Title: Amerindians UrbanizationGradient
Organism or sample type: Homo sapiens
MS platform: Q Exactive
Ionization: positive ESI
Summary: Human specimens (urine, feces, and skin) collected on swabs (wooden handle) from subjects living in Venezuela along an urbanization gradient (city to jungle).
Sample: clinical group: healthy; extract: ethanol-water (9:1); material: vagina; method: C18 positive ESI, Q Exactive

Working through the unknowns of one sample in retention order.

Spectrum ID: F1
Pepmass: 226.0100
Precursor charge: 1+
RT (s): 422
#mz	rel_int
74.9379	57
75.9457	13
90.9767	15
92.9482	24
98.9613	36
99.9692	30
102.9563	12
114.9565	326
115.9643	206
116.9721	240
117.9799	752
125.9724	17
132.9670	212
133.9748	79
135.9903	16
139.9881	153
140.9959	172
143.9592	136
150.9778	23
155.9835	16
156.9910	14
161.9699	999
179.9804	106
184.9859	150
Likely inorganic or metal-containing ion. Estimated probability 0.80.

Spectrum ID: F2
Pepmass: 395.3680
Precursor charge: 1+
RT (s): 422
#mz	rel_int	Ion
57.0341	95
57.0705	295	C4H9+
67.0547	148	C5H7+
69.0704	211	C5H9+
71.0859	262	C5H11+
81.0702	736	C6H9+
83.0857	218	C6H11+
85.1015	189	C6H13+
89.0600	103
93.0700	210	C7H9+
95.0857	394	C7H11+
97.1014	192	C7H13+
105.0699	213	C8H9+
107.0856	258	C8H11+
109.1015	287	C8H13+
111.1168	137	C8H15+
117.0698	105	C9H9+
119.0857	148	C9H11+
121.1013	176
123.1169	186	C9H15+
131.0859	150	C10H11+
133.1013	463	C10H13+
135.1171	141	C10H15+
145.1014	840	C11H13+
147.1171	342	C11H15+
149.1325	56	C11H17+
157.1017	127	C12H13+
159.1172	582	C12H15+
161.1325	199	C12H17+
173.1326	195	C13H17+
187.1485	91	C14H19+
199.1479	103	C15H19+
201.1637	93	C15H21+
213.1643	130	C16H21+
255.2111	107	C19H27+
395.3701	999	C29H47+ (precursor)
Ion C29H47+, likely [M+H-2H2O]+ of C29H50O2; structure open. Likely class: Steroids and steroid derivatives. Estimated probability 0.86.

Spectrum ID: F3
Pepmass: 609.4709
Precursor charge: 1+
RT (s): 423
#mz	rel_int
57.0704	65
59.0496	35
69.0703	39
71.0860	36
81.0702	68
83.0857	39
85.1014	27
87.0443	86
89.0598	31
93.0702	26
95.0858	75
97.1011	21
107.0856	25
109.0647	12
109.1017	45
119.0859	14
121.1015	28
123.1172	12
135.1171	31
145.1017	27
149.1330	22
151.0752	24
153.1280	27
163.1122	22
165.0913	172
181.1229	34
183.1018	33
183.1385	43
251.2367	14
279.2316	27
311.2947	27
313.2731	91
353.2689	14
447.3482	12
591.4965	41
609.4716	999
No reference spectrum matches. Ranked ion formulas (unconfirmed): C36H65O7+ (95% of fragment height). By mass alone: 163.1122 C11H15O+, 153.1280 C10H17O+, 149.1330 C11H17+, 145.1017 C11H13+, 135.1171 C10H15+, 123.1172 C9H15+, 119.0859 C9H11+, 109.1017 C8H13+, 107.0856 C8H11+, 97.1011 C7H13+, 95.0858 C7H11+, 93.0702 C7H9+, 89.0598 C4H9O2+, 87.0443 C4H7O2+, 85.1014 C6H13+, 83.0857 C6H11+, 81.0702 C6H9+, 71.0860 C5H11+, 69.0703 C5H9+, 59.0496 C3H7O+, 57.0704 C4H9+.

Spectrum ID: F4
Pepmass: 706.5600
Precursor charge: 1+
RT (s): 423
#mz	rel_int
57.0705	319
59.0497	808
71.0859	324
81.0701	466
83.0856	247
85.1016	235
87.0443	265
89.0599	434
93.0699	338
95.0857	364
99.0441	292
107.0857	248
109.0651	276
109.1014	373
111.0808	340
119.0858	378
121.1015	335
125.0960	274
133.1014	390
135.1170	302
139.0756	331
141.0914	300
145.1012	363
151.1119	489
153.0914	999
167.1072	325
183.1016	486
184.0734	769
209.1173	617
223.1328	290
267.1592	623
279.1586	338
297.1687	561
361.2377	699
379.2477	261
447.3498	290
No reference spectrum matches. Formula: undetermined. By mass alone: 145.1012 C11H13+, 141.0914 C8H13O2+, 135.1170 C10H15+, 133.1014 C10H13+, 119.0858 C9H11+, 111.0808 C7H11O+, 109.1014 C8H13+, 109.0651 C7H9O+, 107.0857 C8H11+, 95.0857 C7H11+, 93.0699 C7H9+, 89.0599 C4H9O2+, 87.0443 C4H7O2+, 85.1016 C6H13+, 83.0856 C6H11+, 81.0701 C6H9+, 71.0859 C5H11+, 59.0497 C3H7O+, 57.0705 C4H9+.

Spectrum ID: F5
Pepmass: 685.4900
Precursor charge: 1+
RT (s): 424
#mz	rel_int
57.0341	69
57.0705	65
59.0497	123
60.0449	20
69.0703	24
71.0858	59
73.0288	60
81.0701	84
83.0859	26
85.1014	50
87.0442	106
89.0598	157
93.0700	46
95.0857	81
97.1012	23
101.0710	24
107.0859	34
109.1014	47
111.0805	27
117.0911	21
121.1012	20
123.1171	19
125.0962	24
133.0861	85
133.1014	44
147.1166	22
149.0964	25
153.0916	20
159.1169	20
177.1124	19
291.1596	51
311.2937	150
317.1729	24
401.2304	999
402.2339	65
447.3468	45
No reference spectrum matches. Formula: undetermined. By mass alone: 95.0857 C7H11+, 89.0598 C4H9O2+, 87.0442 C4H7O2+, 85.1014 C6H13+, 81.0701 C6H9+, 73.0288 C3H5O2+, 71.0858 C5H11+, 59.0497 C3H7O+, 57.0705 C4H9+, 57.0341 C3H5O+.

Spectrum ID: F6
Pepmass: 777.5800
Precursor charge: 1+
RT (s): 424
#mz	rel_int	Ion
57.0341	189	C3H5O+
57.0705	216	C4H9+
59.0497	999	C3H7O+
69.0702	70	C5H9+
71.0860	205	C5H11+
81.0702	219	C6H9+
83.0860	79	C6H11+
85.0654	56	C5H9O+
85.1016	72	C6H13+
87.0443	865	C4H7O2+
89.0600	189
91.0579	64
93.0700	84	C7H9+
95.0856	230	C7H11+
97.1014	164	C7H13+
99.0807	51	C6H11O+
105.0697	139	C8H9+
107.0860	74	C8H11+
109.1013	154	C8H13+
115.0756	91	C6H11O2+
117.0912	237	C6H13O2+
119.0861	58	C9H11+
123.1171	92	C9H15+
125.0966	90	C8H13O+
147.1168	141	C11H15+
149.1333	54	C11H17+
175.1338	61	C9H19O3+
184.0745	137
211.0941	73	C9H16NaO4+
227.1285	53	C12H19O4+
283.2646	68	C18H35O2+
299.0617	67
311.2933	56	C20H39O2+
355.0756	55
447.3470	86
777.5835	363	C44H83NaO7P+ (precursor)
Tentative composition C44H83NaO7P+. This ion alone may not settle the call. Estimated probability 0.81.

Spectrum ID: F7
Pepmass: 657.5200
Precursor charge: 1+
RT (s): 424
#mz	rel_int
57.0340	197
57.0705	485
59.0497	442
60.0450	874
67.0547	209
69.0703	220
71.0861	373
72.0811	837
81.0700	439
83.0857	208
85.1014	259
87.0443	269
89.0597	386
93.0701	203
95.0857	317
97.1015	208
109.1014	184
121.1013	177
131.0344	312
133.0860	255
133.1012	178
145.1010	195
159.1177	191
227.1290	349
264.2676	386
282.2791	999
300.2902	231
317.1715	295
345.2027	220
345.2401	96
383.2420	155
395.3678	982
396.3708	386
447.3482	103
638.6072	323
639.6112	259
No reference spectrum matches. Formula: undetermined. By mass alone: 159.1177 C12H15+, 145.1010 C11H13+, 133.1012 C10H13+, 109.1014 C8H13+, 97.1015 C7H13+, 95.0857 C7H11+, 93.0701 C7H9+, 89.0597 C4H9O2+, 87.0443 C4H7O2+, 85.1014 C6H13+, 83.0857 C6H11+, 81.0700 C6H9+, 72.0811 C4H10N+, 71.0861 C5H11+, 69.0703 C5H9+, 67.0547 C5H7+, 60.0450 C2H6NO+, 59.0497 C3H7O+, 57.0705 C4H9+, 57.0340 C3H5O+.

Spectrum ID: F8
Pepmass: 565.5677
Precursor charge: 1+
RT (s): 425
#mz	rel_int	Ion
55.0547	12
57.0705	63	C4H9+
59.0496	17
69.0705	12
71.0860	58	C5H11+
73.0289	10
73.0654	15
81.0699	17
85.1014	44	C6H13+
87.0443	20
89.0599	208
90.0633	11
95.0856	20
97.1014	17
111.0807	12
113.0586	10
117.0911	13
133.0862	100
166.0903	15
177.1121	45
223.1306	11
224.1352	19
264.2695	80	C18H34N+
281.2948	312	C18H37N2+
282.2789	999	C18H36NO+
283.2823	47
299.3049	230	C18H39N2O+
309.3262	332	C20H41N2+
309.3596	19
310.3098	992	C20H40NO+
311.3128	47
327.3378	221	C20H43N2O+
328.3415	15
447.3448	13
565.5641	88	C36H73N2O2+ (precursor)
Likely N-[2-(hexadecanoylamino)ethyl]octadecanamide, CCCCCCCCCCCCCCCCCC(=O)NCCNC(=O)CCCCCCCCCCCCCCC or a close isomer (C36H72N2O2, [M+H]+). Estimated probability 0.72.
Structure candidates for C36H72N2O2 [M+H]+, most likely first: N-[2-(hexadecanoylamino)ethyl]octadecanamide, CCCCCCCCCCCCCCCCCC(=O)NCCNC(=O)CCCCCCCCCCCCCCC 72%; none of these 28%

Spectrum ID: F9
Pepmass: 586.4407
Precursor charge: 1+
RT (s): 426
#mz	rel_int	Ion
57.0704	96	C4H9+
59.0497	59
117.0911	18
147.1172	13
226.0994	32
250.0630	44	C12H13NO3P+
282.1616	38
306.1250	160	C16H21NO3P+
324.2089	22
342.2201	11
362.1885	312	C20H29NO3P+
363.1918	23
418.2511	431	C24H37NO3P+
419.2541	40
474.3137	999	C28H45NO3P+
475.3172	86
530.3762	449	C32H53NO3P+ (C4H8 lost)
531.3799	44
586.4392	149	C36H61NO3P+ (precursor)
Ion C36H61NO3P+, likely [M+H]+ of C36H60NO3P; structure open. Likely class: Benzene and substituted derivatives. Estimated probability 0.83.
Structure candidates for C36H60NO3P [M+H]+, most likely first: CCCCN(CCCC)P(=O)(Oc1ccc(C(C)(C)C)cc1C(C)(C)C)Oc1ccc(C(C)(C)C)cc1C(C)(C)C (in silico) 11%; CC(C)(C)c1cc(C(C)(C)C)c(OP(N)(=O)Oc2c(C(C)(C)C)cc(C(C)(C)C)cc2C(C)(C)C)c(C(C)(C)C)c1 (in silico) 3%; none of these 86%

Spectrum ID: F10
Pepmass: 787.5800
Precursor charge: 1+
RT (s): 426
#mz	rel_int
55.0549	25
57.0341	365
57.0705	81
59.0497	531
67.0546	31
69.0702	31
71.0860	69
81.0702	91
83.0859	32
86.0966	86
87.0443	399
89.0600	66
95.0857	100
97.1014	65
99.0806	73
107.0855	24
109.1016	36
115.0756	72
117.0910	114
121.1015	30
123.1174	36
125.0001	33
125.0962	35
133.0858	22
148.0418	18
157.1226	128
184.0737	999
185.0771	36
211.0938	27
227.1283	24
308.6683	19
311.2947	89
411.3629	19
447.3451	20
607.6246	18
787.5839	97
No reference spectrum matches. Formula: undetermined. By mass alone: 115.0756 C6H11O2+, 97.1014 C7H13+, 95.0857 C7H11+, 89.0600 C4H9O2+, 87.0443 C4H7O2+, 86.0966 C5H12N+, 81.0702 C6H9+, 71.0860 C5H11+, 59.0497 C3H7O+, 57.0705 C4H9+, 57.0341 C3H5O+.

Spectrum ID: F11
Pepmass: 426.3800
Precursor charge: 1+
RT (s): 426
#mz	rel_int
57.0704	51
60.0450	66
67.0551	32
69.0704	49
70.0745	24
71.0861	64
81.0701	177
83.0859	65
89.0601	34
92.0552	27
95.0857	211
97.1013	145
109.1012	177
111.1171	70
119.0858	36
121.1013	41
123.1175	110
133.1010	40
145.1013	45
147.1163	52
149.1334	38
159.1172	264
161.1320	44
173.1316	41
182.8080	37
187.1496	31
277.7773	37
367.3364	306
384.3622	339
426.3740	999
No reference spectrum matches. Formula: undetermined. By mass alone: 161.1320 C12H17+, 159.1172 C12H15+, 149.1334 C11H17+, 147.1163 C11H15+, 145.1013 C11H13+, 133.1010 C10H13+, 123.1175 C9H15+, 119.0858 C9H11+, 111.1171 C8H15+, 109.1012 C8H13+, 97.1013 C7H13+, 95.0857 C7H11+, 89.0601 C4H9O2+, 83.0859 C6H11+, 81.0701 C6H9+, 71.0861 C5H11+, 69.0704 C5H9+, 67.0551 C5H7+, 60.0450 C2H6NO+, 57.0704 C4H9+.

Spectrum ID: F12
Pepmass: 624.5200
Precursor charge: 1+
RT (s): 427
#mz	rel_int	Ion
81.0702	74	C6H9+
93.0701	62	C7H9+
95.0858	74	C7H11+
99.0444	62	C5H7O2+
101.0600	81	C5H9O2+
107.0859	73	C8H11+
109.1015	113	C8H13+
111.0806	65	C7H11O+
119.0856	55	C9H11+
121.1013	73
123.0808	66	C8H11O+
125.0599	106	C7H9O2+
125.0962	150	C8H13O+
133.1014	144	C10H13+
135.0806	48	C9H11O+
137.0965	70	C9H13O+
139.0755	69	C8H11O2+
139.1119	89	C9H15O+
145.1014	74	C11H13+
149.0965	142	C10H13O+
149.1326	46	C11H17+
151.1120	181	C10H15O+
153.0912	292	C9H13O2+
155.1069	52	C9H15O2+
159.1170	46	C12H15+
165.0914	296	C10H13O2+
167.1070	310	C10H15O2+
177.0918	65	C11H13O2+
183.1019	999	C10H15O3+
195.1019	526	C11H15O3+
209.1173	166	C12H17O3+
213.1125	214	C11H17O4+
259.1698	100	C17H23O2+
277.1799	348	C17H25O3+
295.1902	366	C17H27O4+
447.3486	59
Tentative composition C37H70NO6+. Estimated probability 0.52.

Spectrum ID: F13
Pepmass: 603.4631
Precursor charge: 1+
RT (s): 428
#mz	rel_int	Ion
57.0345	13
57.0704	21
59.0497	110	C3H7O+
69.0703	21
71.0860	26
81.0699	18
86.0971	12
87.0442	52	C4H7O2+
88.9684	12
89.0603	18
95.0857	30
109.1015	15
115.0751	18
117.0910	22
122.1633	13
128.1437	106
128.9528	13
135.1171	21
175.1502	15
259.1688	12
283.2648	29
305.1726	99	C16H26NaO4+
319.1883	999	C17H28NaO4+
320.1925	57
362.1880	21
404.7382	14
418.2505	61
429.1707	15
471.5618	13
474.3144	213
530.3771	71
586.4391	62
603.4615	309	C35H64NaO6+ (precursor)
Ion C35H64NaO6+, likely [M+Na]+ of C35H64O6; structure open. Estimated probability 0.80.

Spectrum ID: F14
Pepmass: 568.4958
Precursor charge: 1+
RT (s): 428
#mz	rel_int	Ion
55.0549	143	C4H7+
57.0341	134	C3H5O+
57.0704	82	C4H9+
59.0497	65	C3H7O+
71.0859	51	C5H11+
79.0545	53	C6H7+
81.0702	105	C6H9+
83.0495	103	C5H7O+
83.0857	80	C6H11+
85.0651	302	C5H9O+
89.0599	71
93.0700	53	C7H9+
95.0857	98	C7H11+
99.0442	999	C5H7O2+
101.0600	362	C5H9O2+
102.0915	52	C5H12NO+
105.0703	116	C8H9+
111.0806	65	C7H11O+
113.0599	353	C6H9O2+
119.0856	105	C9H11+
123.1171	100	C9H15+
129.0549	144	C6H9O3+
133.1014	474	C10H13+
147.1171	203	C11H15+
151.1123	160	C10H15O+
157.1017	145	C12H13+
157.1224	49	C9H17O2+
165.1280	135	C11H17O+
175.1121	657	C12H15O+
193.1227	771	C12H17O2+
211.1331	914	C12H19O3+
283.1672	88
283.2824	51
311.2929	55
368.3535	151	C23H46NO2+
447.3464	68
Ion C34H66NO5+, likely [M+H]+ of C34H65NO5; structure open. A better scan would help confirm this. Estimated probability 0.71.
Structure candidates for C34H65NO5 [M+H]+, most likely first: CC(C)CCCCCCCCCCCC(=O)OC(CCCCCCCCCCCC(C)C)CC(=O)NCC(=O)O 35%; none of these 65%

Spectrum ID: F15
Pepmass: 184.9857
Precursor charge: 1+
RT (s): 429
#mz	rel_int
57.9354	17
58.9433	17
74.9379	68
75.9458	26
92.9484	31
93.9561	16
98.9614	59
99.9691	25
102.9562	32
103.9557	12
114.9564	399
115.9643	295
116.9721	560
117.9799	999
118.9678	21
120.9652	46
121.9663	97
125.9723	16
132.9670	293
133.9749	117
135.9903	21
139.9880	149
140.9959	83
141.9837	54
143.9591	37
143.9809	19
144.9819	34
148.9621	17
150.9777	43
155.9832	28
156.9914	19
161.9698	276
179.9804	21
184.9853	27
Likely inorganic or metal-containing ion. Estimated probability 0.80.

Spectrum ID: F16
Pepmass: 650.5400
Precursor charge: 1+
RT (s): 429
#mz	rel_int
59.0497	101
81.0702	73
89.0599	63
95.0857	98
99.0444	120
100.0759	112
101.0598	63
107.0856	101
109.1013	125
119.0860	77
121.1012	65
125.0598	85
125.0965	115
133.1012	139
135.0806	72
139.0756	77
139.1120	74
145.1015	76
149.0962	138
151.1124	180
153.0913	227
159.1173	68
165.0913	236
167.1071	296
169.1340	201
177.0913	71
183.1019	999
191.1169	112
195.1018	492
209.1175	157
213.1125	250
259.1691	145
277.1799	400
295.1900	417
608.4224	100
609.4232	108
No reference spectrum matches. Formula: undetermined. By mass alone: 169.1340 C9H17N2O+, 159.1173 C12H15+, 151.1124 C10H15O+, 145.1015 C11H13+, 139.1120 C9H15O+, 133.1012 C10H13+, 125.0965 C8H13O+, 119.0860 C9H11+, 109.1013 C8H13+, 107.0856 C8H11+, 100.0759 C5H10NO+, 99.0444 C5H7O2+, 95.0857 C7H11+, 89.0599 C4H9O2+, 81.0702 C6H9+, 59.0497 C3H7O+.
